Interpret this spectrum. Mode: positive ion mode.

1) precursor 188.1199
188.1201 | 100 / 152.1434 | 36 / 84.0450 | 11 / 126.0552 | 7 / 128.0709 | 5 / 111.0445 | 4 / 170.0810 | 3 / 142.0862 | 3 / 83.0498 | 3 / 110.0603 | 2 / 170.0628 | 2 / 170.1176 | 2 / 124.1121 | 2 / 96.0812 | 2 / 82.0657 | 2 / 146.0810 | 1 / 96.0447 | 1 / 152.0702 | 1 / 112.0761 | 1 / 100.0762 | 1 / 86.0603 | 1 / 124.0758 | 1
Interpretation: Likely formula C10H18ClN ([M+H]+, ion C10H19ClN+). Estimated probability 0.78. Observed at 137 s.
Structure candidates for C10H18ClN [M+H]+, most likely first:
  1-(chloromethyl)-2,3,4,6,7,8,9,9a-octahydro-1H-quinolizine, ClCC1CCCN2CCCCC12 0.47
  none of these 0.53
Fragment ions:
  188.1201 precursor
  152.1434 C10H18N+ (HCl lost)
  124.1121 C8H14N+ (C2H5Cl lost)
  96.0812 C6H10N+ (C4H9Cl lost)
  82.0657 C5H8N+ (C5H11Cl lost)

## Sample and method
Source given for the study: environmental samples
Mass spectrometer: Q Exactive
Preparation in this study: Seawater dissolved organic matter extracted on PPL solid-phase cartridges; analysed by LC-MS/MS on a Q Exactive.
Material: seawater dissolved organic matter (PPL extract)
Setting: coastal survey (SMART)
Extract: PPL solid phase extraction
Dataset: Hawaii SMART and MBHUI coastal survey by LC-MS/MS
